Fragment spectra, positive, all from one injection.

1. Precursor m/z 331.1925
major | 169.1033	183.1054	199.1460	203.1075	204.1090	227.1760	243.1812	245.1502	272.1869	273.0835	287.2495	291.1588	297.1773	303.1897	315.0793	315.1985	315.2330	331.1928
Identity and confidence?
Ion formula probably C20H27O4+. This scan alone may not settle the call. Much of the strong signal is not assigned to this ion. Elutes at 276 s.

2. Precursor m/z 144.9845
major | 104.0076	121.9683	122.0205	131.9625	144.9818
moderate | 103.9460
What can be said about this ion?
Likely inorganic or metal-containing ion. This scan alone may not settle the call. Confidence 0.64. Elutes at 277 s.

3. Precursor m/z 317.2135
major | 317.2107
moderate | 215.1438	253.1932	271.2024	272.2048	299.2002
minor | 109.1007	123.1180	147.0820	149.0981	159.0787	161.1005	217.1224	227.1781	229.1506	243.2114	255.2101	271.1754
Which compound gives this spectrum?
Likely formula C20H28O3 ([M+H]+, ion C20H29O3+). Confidence 0.81. Elutes at 276 s.
Peak formulas, by exact mass: 317.2107 C20H29O3+ (precursor); 299.2002 C20H27O2+ loss of H2O; 271.2024 C19H27O+ loss of CH2O2; 255.2101 C19H27+ loss of CH2O3; 253.1932 C19H25+ loss of CH2O2 + H2O; 243.2114 C18H27+ loss of C2H2O3; 227.1781 C17H23+ loss of C3H6O3; 217.1224 C14H17O2+; 215.1438 C15H19O+; 159.0787 C11H11O+; 147.0820 C10H11O+; 123.1180 C9H15+; 109.1007 C8H13+

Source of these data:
Sample origin: Homo sapiens
Acquired on: maXis
Preparation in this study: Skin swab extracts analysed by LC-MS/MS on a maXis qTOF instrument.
Run details: material: skin swab extract
Data set: skin swabs
